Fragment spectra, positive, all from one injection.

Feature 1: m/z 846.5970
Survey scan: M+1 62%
86.0966 44 C5H12N+
124.9994 20
184.0727 999 C5H15NO4P+
573.4818 11
575.5020 11
846.5983 48 precursor
Annotation: Tentative composition C49H85NO8P+. Class: Glycerophospholipids. Estimated probability 0.82. Retention 539 s. CE 25.

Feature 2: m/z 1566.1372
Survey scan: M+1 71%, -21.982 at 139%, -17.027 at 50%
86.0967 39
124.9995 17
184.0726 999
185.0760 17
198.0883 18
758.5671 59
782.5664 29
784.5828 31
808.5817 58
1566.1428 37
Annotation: Tentative composition C86H164N2NaO16P2+. Another ion of the same compound would help confirm this. Estimated probability 0.52. Retention 540 s. CE 25.

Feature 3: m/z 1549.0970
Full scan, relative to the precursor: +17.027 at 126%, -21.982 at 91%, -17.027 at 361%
86.0966 31
124.9994 18
184.0726 999 C7H10N3O3+
185.0759 61
758.5663 18
759.5692 15
782.5667 58
783.5701 64
784.5804 16
785.5847 13
808.5822 43
809.5852 48
Annotation: Lipid PE 38:5 (C43H76NO8P, [2M+NH4]+); chains and positions are not fixed. Another ion of the same compound would help confirm this. Estimated probability 0.91. Retention 542 s. CE 25.

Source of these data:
Sample origin: Mus musculus
Mass spectrometer: Thermo Q Exactive Plus Orbitrap
Study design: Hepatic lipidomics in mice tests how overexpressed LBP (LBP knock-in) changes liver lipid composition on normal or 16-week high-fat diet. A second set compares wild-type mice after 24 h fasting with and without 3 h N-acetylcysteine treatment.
Material: liver
Genotype: wild type
Method: positive mode, reversed phase C18
Treatment: 24 h fasting, no NAC
Run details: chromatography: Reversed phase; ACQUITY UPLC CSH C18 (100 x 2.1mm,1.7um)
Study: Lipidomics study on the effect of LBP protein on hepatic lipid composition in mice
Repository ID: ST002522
